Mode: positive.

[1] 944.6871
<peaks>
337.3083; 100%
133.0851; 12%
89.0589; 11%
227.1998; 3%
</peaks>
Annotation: By mass alone: 89.0589 C4H9O2+. Eluted at 11.1 min.

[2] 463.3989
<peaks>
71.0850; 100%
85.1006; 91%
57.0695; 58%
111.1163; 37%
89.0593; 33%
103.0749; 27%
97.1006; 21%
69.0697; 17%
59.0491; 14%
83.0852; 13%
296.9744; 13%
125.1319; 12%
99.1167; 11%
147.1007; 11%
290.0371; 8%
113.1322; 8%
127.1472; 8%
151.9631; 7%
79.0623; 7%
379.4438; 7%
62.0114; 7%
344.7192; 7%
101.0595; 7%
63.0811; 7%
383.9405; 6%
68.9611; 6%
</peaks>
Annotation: Best ion formula, uncertain: C26H55O6+. Eluted at 10.8 min.
Fragment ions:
m/z 57.0695 C4H9+
m/z 59.0491 C3H7O+
m/z 69.0697 C5H9+
m/z 71.0850 C5H11+
m/z 83.0852 C6H11+
m/z 85.1006 C6H13+
m/z 97.1006 C7H13+
m/z 99.1167 C7H15+
m/z 101.0595 C5H9O2+
m/z 103.0749 C5H11O2+
m/z 111.1163 C8H15+
m/z 113.1322 C8H17+
m/z 125.1319 C9H17+
m/z 127.1472 C9H19+
m/z 147.1007 C7H15O3+
Structure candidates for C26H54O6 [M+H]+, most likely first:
0.40 CCCCCCCCCCCCCOCC(C)OCC(C)OCC(C)OCCOCCO
0.60 none of these

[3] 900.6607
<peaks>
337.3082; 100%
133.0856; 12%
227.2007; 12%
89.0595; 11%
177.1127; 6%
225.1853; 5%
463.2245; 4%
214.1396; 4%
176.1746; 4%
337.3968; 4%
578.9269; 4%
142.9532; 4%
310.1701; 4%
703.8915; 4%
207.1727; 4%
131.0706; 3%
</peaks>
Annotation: Ion C46H94NO15+, likely [M+NH4]+ of C46H90O15; structure open. This scan alone may not settle the call. Eluted at 11.2 min.
Fragment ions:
m/z 89.0595 C4H9O2+
m/z 337.3082 C22H41O2+
Structure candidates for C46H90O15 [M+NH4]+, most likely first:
0.39 CCCCCCCCCCCC(=O)OCCOCCOCCOCCOCCOCCOCCOCCOCCOCCOCCOCCOC(=O)CCCCCCCCC
0.06 CCCCCCCCCCCCCC(=O)OCCOCCOCCOCCOCCOCCOCCOCCOCCOCCOCCOCCOC(=O)CCCCCCC (in silico)
0.55 none of these

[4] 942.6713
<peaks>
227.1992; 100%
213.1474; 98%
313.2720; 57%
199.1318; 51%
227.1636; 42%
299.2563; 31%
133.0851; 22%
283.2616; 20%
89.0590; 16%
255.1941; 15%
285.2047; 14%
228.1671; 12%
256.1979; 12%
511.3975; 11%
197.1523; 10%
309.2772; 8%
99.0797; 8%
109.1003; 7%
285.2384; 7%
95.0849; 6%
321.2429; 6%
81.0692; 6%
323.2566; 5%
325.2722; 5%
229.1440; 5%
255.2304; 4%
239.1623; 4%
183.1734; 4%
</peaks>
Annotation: By mass alone: 109.1003 C8H13+, 99.0797 C6H11O+, 95.0849 C7H11+, 89.0590 C4H9O2+, 81.0692 C6H9+. Often a marker: 89.0590 (polyethylene glycol unit); isomers are possible. Eluted at 11.1 min.

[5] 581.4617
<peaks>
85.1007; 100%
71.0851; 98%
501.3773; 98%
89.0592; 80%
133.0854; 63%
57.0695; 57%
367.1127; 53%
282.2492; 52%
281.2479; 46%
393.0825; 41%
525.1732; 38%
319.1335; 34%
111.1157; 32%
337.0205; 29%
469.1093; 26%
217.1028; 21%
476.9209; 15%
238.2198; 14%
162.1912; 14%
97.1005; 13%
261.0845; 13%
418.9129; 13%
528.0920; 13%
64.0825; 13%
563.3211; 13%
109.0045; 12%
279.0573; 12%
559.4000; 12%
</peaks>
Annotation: Best ion formula, uncertain: C31H65O9+. Eluted at 10.5 min.
Fragment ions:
m/z 57.0695 C4H9+
m/z 71.0851 C5H11+
m/z 85.1007 C6H13+
m/z 97.1005 C7H13+
m/z 111.1157 C8H15+
m/z 501.3773 C28H53O7+ loss of C3H12O2
Structure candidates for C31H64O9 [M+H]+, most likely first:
0.17 CCCCCCCCCCCCCCCOCCOCCOCCOCCOCCOCCOCCOCCO
0.10 CCCCCCCCCCCCCOCC(C)OCC(C)OCCOCCOCCOCCOCCOCCO
0.06 CCCCCCCCCCCCOCC(C)OCC(C)OCC(C)OCCOCCOCCOCCOCCO
0.67 none of these

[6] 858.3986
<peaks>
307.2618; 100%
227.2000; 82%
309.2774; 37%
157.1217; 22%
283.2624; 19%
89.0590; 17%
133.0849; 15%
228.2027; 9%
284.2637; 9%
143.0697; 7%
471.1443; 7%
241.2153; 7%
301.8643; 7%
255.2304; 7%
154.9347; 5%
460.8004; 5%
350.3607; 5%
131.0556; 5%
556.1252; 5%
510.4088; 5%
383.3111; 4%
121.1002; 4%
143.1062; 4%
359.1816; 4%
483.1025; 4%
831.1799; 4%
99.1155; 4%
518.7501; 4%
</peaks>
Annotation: By mass alone: 157.1217 C9H17O2+, 143.0697 C7H11O3+, 89.0590 C4H9O2+. Often a marker: 89.0590 (polyethylene glycol unit); isomers are possible. Eluted at 10.9 min.

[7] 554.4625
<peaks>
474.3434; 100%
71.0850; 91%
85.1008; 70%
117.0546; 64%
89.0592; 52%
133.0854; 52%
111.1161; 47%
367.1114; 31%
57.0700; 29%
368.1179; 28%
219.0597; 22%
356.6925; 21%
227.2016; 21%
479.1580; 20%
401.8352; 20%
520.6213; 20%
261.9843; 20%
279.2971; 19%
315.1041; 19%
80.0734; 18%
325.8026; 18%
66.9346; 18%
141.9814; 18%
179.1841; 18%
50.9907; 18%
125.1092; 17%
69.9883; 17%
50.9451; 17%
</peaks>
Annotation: Ion formula C29H64NO8+; adduct and structure open. This scan alone may not settle the call. Eluted at 10.5 min.

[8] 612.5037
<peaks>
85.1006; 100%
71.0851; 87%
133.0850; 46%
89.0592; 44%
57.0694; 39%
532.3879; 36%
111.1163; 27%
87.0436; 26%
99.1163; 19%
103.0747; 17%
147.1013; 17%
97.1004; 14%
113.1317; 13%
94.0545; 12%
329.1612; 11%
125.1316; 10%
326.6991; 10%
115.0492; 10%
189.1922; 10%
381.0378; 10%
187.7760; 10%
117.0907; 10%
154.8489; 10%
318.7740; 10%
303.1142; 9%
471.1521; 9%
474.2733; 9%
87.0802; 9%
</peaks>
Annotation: Tentatively CCCCCCCCCCCCCCCCOCCOCCOCCOCCOCCOCCOCCOCCO or a related isomer (C32H66O9, [M+NH4]+). Class: Organooxygen compounds. Eluted at 10.6 min.
Fragment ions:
m/z 57.0694 C4H9+
m/z 71.0851 C5H11+
m/z 85.1006 C6H13+
m/z 87.0436 C4H7O2+
m/z 87.0802 C5H11O+
m/z 97.1004 C7H13+
m/z 99.1163 C7H15+
m/z 103.0747 C5H11O2+
m/z 111.1163 C8H15+
m/z 113.1317 C8H17+
m/z 117.0907 C6H13O2+
m/z 125.1316 C9H17+
m/z 147.1013 C7H15O3+
Structure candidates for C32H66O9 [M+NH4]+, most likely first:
0.16 CCCCCCCCCCCCCOCC(C)OCC(C)OCC(C)OCCOCCOCCOCCOCCO
0.10 CCCCCCCCCCCCCOCCOCCOCCOCCOCCOCCOCCOCCOC(C)C
0.06 CCCCCCCCCCCCCCCCOCCOCCOCCOCCOCCOCCOCCOCCO
0.68 none of these

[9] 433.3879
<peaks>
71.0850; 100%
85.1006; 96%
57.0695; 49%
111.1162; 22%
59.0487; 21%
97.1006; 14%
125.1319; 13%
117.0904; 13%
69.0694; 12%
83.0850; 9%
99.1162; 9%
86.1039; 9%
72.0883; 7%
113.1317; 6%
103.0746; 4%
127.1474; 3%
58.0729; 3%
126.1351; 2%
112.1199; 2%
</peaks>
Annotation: Ion C25H53O5+, likely [M+H]+ of C25H52O5; structure open. Class: Organooxygen compounds. Eluted at 11.1 min.
Fragment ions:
m/z 57.0695 C4H9+
m/z 59.0487 C3H7O+
m/z 69.0694 C5H9+
m/z 71.0850 C5H11+
m/z 83.0850 C6H11+
m/z 85.1006 C6H13+
m/z 97.1006 C7H13+
m/z 99.1162 C7H15+
m/z 111.1162 C8H15+
m/z 113.1317 C8H17+
m/z 117.0904 C6H13O2+
m/z 125.1319 C9H17+
Structure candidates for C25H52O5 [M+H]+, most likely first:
0.16 CCCCCCCCCCCCCOCC(C)OCC(C)OCC(C)OCC(C)O (in silico)
0.84 none of these

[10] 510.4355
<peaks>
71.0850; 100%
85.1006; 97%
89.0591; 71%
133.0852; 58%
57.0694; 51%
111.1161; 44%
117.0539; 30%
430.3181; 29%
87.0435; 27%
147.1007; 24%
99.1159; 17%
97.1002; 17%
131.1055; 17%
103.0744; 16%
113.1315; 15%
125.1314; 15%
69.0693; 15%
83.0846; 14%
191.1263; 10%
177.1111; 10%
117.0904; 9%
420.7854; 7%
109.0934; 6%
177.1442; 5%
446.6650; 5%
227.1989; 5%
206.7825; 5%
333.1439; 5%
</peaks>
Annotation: Tentatively CCCCCCCCCCCCCCCOCCOCCOCCOCCOCCOCCO or a related isomer (C27H56O7, [M+NH4]+). Class: Organooxygen compounds. Eluted at 10.5 min.
Fragment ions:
m/z 57.0694 C4H9+
m/z 69.0693 C5H9+
m/z 71.0850 C5H11+
m/z 83.0846 C6H11+
m/z 85.1006 C6H13+
m/z 87.0435 C4H7O2+
m/z 97.1002 C7H13+
m/z 99.1159 C7H15+
m/z 103.0744 C5H11O2+
m/z 111.1161 C8H15+
m/z 113.1315 C8H17+
m/z 117.0539 C5H9O3+
m/z 117.0904 C6H13O2+
m/z 125.1314 C9H17+
m/z 131.1055 C7H15O2+
m/z 147.1007 C7H15O3+
m/z 191.1263 C9H19O4+
m/z 227.1989 C14H27O2+
Structure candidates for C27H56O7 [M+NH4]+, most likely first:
0.10 CCCCCCCCCCCCCCCOCCOCCOCCOCCOCCOCCO
0.03 CCCCCCCCCCCCCCOCCOCCOCCOCCOCCOCCOC (in silico)
0.03 CCCCCCCCCCCCCOCC(C)OCC(C)OCCOCCOCCOCCO
0.84 none of these

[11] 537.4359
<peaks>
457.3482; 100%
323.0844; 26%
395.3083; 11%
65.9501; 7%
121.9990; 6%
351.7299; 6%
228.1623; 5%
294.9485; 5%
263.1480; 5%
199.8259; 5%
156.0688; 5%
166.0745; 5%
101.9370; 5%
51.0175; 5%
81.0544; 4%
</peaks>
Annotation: Ion formula C29H61O8+; adduct and structure open. This scan alone may not settle the call. Eluted at 10.5 min.

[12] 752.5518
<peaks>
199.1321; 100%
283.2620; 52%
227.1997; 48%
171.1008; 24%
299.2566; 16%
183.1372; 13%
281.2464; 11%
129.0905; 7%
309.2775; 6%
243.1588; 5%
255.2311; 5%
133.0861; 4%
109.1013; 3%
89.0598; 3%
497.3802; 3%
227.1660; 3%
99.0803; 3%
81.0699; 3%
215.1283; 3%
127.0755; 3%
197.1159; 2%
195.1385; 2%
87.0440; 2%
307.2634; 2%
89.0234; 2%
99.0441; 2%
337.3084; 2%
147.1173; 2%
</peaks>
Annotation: By mass alone: 171.1008 C9H15O3+, 129.0905 C7H13O2+. Eluted at 11.0 min.

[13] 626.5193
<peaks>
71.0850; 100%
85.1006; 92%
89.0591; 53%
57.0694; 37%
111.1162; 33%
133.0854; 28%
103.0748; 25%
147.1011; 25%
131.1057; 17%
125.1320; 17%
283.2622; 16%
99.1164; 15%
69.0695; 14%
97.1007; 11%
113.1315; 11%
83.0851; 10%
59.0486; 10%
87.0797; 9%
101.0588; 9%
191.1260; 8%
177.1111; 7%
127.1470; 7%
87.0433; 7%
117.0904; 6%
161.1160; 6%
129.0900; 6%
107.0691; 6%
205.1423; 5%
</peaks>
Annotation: Tentatively CCCCCCCCCCCCCCOCC(C)OCC(C)OCC(C)OCCOCCOCCOCCOCCO or a related isomer (C33H68O9, [M+NH4]+). Class: Organooxygen compounds. Eluted at 10.9 min.
Fragment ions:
m/z 57.0694 C4H9+
m/z 59.0486 C3H7O+
m/z 69.0695 C5H9+
m/z 71.0850 C5H11+
m/z 83.0851 C6H11+
m/z 85.1006 C6H13+
m/z 87.0433 C4H7O2+
m/z 87.0797 C5H11O+
m/z 97.1007 C7H13+
m/z 99.1164 C7H15+
m/z 101.0588 C5H9O2+
m/z 103.0748 C5H11O2+
m/z 107.0691 C4H11O3+
m/z 111.1162 C8H15+
m/z 113.1315 C8H17+
m/z 117.0904 C6H13O2+
m/z 125.1320 C9H17+
m/z 127.1470 C9H19+
m/z 129.0900 C7H13O2+
m/z 131.1057 C7H15O2+
m/z 147.1011 C7H15O3+
m/z 161.1160 C8H17O3+
m/z 191.1260 C9H19O4+
m/z 205.1423 C10H21O4+
m/z 283.2622 C18H35O2+
Structure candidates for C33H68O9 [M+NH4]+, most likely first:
0.22 CCCCCCCCCCCCCOCC(C)OCC(C)OCC(C)OCC(C)OCCOCCOCCOCCO
0.07 CCCCCCCCCCCCCCOCC(C)OCC(C)OCC(C)OCCOCCOCCOCCOCCO
0.04 CCCCCCCCCCCCOCC(C)OCC(C)OCC(C)OCC(C)OCC(C)OCCOCCOCCO
0.67 none of these

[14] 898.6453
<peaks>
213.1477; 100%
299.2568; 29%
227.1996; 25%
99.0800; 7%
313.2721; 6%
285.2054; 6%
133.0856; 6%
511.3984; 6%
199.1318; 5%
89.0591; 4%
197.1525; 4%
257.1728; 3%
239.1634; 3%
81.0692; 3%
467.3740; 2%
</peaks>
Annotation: By mass alone: 99.0800 C6H11O+. Eluted at 11.1 min.

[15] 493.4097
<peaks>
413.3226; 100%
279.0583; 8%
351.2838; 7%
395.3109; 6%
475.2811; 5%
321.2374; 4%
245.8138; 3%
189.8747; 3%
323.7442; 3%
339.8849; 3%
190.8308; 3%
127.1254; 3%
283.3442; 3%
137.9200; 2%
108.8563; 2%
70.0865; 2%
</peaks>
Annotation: Ion formula C27H57O7+; adduct and structure open. Another ion of the same compound would help confirm this. Eluted at 10.5 min.

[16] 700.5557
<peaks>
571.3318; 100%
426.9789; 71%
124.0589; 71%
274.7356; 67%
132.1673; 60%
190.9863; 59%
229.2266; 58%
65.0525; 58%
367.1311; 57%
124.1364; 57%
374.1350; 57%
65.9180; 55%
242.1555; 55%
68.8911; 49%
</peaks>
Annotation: Ion formula C36H78NO11+; adduct and structure open. This scan alone may not settle the call. Eluted at 10.6 min.

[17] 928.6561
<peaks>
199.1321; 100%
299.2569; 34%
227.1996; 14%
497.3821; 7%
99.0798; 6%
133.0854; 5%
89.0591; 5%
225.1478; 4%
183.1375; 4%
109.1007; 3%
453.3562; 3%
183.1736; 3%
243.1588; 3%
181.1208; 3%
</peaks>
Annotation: By mass alone: 99.0798 C6H11O+. Eluted at 11.0 min.

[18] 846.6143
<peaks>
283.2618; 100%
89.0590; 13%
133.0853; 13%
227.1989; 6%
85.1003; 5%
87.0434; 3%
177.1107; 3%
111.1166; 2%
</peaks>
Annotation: [M+NH4]+ of C42H84O15; probably CCCCCCCCCCCCCCCC(=O)OCCOCCOCCOCCOCCOCCOCCOCCOCCOCCOCCOCCOCCO or a near isomer. Eluted at 10.7 min.
Fragment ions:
m/z 85.1003 C6H13+
m/z 89.0590 C4H9O2+
m/z 227.1989 C14H27O2+
m/z 283.2618 C18H35O2+
Structure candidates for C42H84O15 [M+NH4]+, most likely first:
0.72 CCCCCCCCCCCCCCCC(=O)OCCOCCOCCOCCOCCOCCOCCOCCOCCOCCOCCOCCOCCO
0.28 none of these

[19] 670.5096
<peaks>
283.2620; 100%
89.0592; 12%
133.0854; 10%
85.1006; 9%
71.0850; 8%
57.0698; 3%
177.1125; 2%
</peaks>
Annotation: [M+NH4]+ of C34H68O11; probably CCCCCCCCCCCCCCCC(=O)OCCOCCOCCOCCOCCOCCOCCOCCOCCO or a near isomer. Class: Fatty Acyls. Eluted at 10.8 min.
Fragment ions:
m/z 71.0850 C5H11+
m/z 85.1006 C6H13+
m/z 89.0592 C4H9O2+
m/z 283.2620 C18H35O2+
Structure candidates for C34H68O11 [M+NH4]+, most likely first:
0.72 CCCCCCCCCCCCCCCC(=O)OCCOCCOCCOCCOCCOCCOCCOCCOCCO
0.28 none of these

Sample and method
Source given for the study: environmental samples
Mass spectrometer: LTQ Orbitrap Elite
Run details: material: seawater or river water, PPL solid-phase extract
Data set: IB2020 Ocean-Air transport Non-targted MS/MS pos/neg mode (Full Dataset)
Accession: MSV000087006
